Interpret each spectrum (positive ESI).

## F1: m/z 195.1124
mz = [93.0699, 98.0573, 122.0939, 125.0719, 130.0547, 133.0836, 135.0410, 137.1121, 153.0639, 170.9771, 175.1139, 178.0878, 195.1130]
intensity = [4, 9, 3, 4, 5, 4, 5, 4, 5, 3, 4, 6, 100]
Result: Tentative composition C10H15N2O2+. A better scan would help confirm this. Retention time: 127 s.

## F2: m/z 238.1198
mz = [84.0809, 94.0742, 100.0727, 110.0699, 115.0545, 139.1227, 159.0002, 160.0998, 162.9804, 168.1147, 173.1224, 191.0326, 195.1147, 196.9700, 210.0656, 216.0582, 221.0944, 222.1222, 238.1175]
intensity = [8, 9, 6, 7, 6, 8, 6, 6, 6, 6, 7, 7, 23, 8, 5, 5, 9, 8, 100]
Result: Mass differences fit HNCO to 195.1147. By mass alone: 139.1227 C8H15N2+, 115.0545 C9H7+, 84.0809 C5H10N+. No confident formula. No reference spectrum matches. Retention time: 112 s.

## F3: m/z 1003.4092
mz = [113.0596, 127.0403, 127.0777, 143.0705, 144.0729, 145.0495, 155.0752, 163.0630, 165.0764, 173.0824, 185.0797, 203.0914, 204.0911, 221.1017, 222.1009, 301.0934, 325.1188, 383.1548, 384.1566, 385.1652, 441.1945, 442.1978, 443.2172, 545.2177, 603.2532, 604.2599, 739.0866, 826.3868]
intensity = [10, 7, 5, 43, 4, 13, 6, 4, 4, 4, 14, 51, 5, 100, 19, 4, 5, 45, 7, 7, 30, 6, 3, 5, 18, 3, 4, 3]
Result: By mass alone: 143.0705 C7H11O3+, 113.0596 C6H9O2+. No confident formula. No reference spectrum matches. Retention time: 137 s.

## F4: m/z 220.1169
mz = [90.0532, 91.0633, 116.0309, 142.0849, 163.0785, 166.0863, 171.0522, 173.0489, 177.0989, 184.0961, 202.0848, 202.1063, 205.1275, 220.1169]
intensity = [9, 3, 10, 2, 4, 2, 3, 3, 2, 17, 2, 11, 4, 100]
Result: Tentatively pantothenic acid, CC(C)(CO)C(O)C(=O)NCCC(=O)O or a related isomer (C9H17NO5, [M+H]+). Retention time: 119 s.

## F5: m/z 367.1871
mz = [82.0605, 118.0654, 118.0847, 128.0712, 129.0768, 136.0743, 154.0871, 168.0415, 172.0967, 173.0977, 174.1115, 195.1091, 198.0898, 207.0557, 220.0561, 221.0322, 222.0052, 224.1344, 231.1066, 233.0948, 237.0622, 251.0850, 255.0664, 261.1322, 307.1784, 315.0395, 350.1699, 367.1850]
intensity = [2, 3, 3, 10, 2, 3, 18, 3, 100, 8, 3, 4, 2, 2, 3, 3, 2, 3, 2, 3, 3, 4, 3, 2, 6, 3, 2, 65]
annotation = ["", "", "", "C6H10NO2+", "", "", "", "", "C8H14NO3+", "", "", "", "", "", "", "", "", "", "", "", "", "", "", "", "", "", "", "precursor"]
Result: C18H27N2O6+; most likely C18H26N2O6 as [M+H]+. No structure assigned. A better scan would help confirm this. (p = 0.77). Retention time: 131 s.

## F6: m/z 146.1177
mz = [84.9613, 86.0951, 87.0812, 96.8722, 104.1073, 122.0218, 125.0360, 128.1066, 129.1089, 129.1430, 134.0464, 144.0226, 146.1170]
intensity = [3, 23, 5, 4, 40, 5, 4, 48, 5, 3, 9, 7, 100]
annotation = ["", "", "C5H11O+ (loss of C2H5NO)", "", "C5H14NO+ (loss of C2H2O)", "", "", "C7H14NO+ (loss of H2O)", "", "", "", "", "precursor"]
Result: Composition C7H16NO2+; not identified further. A better scan would help confirm this. (p = 0.98). Retention time: 115 s.

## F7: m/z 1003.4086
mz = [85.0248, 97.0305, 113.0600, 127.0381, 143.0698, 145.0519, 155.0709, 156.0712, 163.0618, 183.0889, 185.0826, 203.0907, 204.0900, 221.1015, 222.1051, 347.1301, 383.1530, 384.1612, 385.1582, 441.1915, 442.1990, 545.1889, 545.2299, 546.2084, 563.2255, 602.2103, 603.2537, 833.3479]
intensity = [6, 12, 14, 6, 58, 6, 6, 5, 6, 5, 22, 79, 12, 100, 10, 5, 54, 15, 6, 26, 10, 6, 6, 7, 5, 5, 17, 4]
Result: By mass alone: 143.0698 C7H11O3+, 113.0600 C6H9O2+. No confident formula. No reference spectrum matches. Retention time: 135 s.

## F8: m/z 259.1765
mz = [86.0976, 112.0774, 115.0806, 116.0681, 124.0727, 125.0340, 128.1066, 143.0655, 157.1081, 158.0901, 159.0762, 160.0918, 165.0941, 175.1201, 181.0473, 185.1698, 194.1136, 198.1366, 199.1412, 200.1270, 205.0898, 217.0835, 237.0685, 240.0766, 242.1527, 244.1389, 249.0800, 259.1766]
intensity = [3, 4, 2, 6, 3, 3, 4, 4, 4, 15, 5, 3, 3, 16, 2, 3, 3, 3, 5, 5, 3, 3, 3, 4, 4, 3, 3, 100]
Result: Tentative composition C11H23N4O3+. Retention time: 136 s.

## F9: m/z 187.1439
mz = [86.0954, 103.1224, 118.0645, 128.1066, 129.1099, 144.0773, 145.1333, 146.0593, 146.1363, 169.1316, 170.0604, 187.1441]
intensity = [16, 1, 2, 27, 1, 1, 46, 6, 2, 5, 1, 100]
annotation = ["C5H12N+", "", "", "C7H14NO+ (loss of C2H5NO)", "", "", "C7H17N2O+ (loss of C2H2O)", "", "", "", "", "precursor"]
Result: C9H19N2O2+; most likely C9H18N2O2 as [M+H]+. No structure assigned. A better scan would help confirm this. (p = 0.90). Retention time: 138 s.
Ranked candidates for C9H18N2O2 [M+H]+: N-(4-acetamidobutyl)propanamide, CCC(=O)NCCCCNC(C)=O (in silico) 0.14; other 0.86

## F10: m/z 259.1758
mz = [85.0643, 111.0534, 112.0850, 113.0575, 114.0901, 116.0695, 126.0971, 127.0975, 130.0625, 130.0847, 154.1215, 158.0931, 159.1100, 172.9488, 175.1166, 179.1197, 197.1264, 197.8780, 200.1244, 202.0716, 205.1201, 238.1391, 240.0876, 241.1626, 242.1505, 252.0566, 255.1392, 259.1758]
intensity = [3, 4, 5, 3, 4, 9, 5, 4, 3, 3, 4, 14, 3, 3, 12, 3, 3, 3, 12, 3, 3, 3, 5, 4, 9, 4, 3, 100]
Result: C11H23N4O3+; most likely C11H22N4O3 as [M+H]+. No structure assigned. Retention time: 137 s.

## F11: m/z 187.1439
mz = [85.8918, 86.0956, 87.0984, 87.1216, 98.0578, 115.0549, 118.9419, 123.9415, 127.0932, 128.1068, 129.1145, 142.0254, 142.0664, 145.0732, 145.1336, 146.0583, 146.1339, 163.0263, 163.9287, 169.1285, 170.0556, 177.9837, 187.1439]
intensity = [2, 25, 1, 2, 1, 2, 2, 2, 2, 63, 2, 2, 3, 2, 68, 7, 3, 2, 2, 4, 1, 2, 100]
annotation = ["", "C5H12N+", "", "", "", "", "", "", "", "C7H14NO+ (loss of C2H5NO)", "", "", "", "", "C7H17N2O+ (loss of C2H2O)", "", "", "", "", "", "", "", "precursor"]
Result: C9H19N2O2+; most likely C9H18N2O2 as [M+H]+. No structure assigned. A better scan would help confirm this. (p = 0.90). Retention time: 137 s.
Ranked candidates for C9H18N2O2 [M+H]+: N-(4-acetamidobutyl)propanamide, CCC(=O)NCCCCNC(C)=O (in silico) 0.14; other 0.86

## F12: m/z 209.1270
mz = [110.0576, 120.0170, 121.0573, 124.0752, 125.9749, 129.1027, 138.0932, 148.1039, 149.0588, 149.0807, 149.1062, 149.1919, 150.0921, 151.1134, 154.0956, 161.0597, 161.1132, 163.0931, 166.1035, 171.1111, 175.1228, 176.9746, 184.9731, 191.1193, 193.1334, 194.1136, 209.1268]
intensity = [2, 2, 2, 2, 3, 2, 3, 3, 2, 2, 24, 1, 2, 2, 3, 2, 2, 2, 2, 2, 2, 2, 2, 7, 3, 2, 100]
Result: Mass differences fit C2H4O2 to 149.1062. By mass alone: 149.1062 C9H13N2+, 129.1027 C6H13N2O+. No confident formula. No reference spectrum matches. Retention time: 136 s.

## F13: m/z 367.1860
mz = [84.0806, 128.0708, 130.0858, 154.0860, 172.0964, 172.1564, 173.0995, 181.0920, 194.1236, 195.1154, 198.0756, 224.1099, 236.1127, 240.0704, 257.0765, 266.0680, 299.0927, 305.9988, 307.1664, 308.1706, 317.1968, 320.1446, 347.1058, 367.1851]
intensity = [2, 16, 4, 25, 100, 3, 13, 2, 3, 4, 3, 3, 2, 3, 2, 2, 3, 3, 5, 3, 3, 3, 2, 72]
annotation = ["", "C6H10NO2+", "", "C8H12NO2+", "C8H14NO3+", "", "", "", "", "", "", "", "", "", "", "", "", "", "", "", "", "", "", "precursor"]
Result: Tentative composition C18H27N2O6+. (p = 0.87). Retention time: 132 s.

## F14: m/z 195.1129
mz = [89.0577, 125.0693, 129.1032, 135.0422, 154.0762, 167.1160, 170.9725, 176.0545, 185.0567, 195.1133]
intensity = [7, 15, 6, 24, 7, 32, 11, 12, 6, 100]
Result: Tentative composition C10H15N2O2+. Retention time: 125 s.

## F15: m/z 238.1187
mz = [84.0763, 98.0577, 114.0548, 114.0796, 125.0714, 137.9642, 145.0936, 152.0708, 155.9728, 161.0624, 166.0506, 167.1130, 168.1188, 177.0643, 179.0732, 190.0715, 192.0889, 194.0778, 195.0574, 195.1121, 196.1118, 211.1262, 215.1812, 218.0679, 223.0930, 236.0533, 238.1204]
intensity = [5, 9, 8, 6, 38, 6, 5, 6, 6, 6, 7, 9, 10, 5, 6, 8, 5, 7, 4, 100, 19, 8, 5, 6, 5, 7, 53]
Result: Mass differences fit HNCO to 195.1121. By mass alone: 152.0708 C8H10NO2+, 125.0714 C6H9N2O+, 114.0548 C5H8NO2+. Tentative formulas, best first: C11H16N3O3+ 0.11. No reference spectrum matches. Retention time: 120 s.

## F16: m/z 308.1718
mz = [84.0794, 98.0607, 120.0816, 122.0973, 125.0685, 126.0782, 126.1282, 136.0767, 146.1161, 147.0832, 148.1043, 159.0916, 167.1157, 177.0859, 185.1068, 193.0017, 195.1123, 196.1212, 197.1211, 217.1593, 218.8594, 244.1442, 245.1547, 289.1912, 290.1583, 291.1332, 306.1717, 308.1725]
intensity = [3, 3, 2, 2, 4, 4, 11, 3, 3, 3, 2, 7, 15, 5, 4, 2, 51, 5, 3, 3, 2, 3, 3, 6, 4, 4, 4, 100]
annotation = ["", "C5H8NO+", "", "", "", "", "C8H16N+", "", "", "", "", "C10H11N2+", "C7H13N5+•", "", "C12H13N2+", "", "C10H15N2O2+", "", "", "", "", "", "", "", "", "", "", "precursor"]
Result: C14H22N5O3+; most likely C14H21N5O3 as [M+H]+. No structure assigned. A better scan would help confirm this. (p = 0.72). Retention time: 136 s.

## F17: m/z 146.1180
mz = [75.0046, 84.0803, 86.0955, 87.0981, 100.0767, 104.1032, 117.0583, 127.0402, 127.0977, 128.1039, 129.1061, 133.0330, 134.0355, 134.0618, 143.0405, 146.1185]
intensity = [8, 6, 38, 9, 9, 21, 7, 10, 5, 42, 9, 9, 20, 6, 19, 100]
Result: Composition C7H16NO2+; not identified further. A better scan would help confirm this. Retention time: 120 s.

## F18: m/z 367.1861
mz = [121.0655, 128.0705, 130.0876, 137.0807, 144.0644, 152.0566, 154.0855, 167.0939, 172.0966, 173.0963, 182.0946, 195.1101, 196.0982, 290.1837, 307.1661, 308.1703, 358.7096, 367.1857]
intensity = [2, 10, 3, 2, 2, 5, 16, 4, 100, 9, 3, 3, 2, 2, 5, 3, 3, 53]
annotation = ["", "C6H10NO2+", "", "", "", "", "C8H12NO2+", "", "C8H14NO3+", "C12H13O+", "", "", "", "", "", "", "", "precursor"]
Result: C18H27N2O6+; most likely C18H26N2O6 as [M+H]+. No structure assigned. (p = 0.78). Retention time: 133 s.

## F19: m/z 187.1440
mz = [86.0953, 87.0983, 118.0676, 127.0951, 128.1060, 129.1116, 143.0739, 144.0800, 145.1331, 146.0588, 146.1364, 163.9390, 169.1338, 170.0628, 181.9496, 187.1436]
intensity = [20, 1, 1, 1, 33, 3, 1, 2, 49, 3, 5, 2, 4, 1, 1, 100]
annotation = ["C5H12N+", "", "", "", "C7H14NO+ (loss of C2H5NO)", "", "", "", "C7H17N2O+ (loss of C2H2O)", "", "", "", "C9H17N2O+ (loss of H2O)", "", "", "precursor"]
Result: C9H19N2O2+; most likely C9H18N2O2 as [M+H]+. No structure assigned. A better scan would help confirm this. (p = 0.90). Retention time: 137 s.
Ranked candidates for C9H18N2O2 [M+H]+: N-(4-acetamidobutyl)propanamide, CCC(=O)NCCCCNC(C)=O (in silico) 0.14; other 0.86

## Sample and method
Source: Homo sapiens
Instrument: maXis impact HD
Study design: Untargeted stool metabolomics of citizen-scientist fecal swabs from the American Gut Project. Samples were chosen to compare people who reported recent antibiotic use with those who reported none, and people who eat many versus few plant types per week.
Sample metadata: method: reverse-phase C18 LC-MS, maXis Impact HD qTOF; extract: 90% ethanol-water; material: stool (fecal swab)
Study: American Gut Phase 1 - Metabolomics
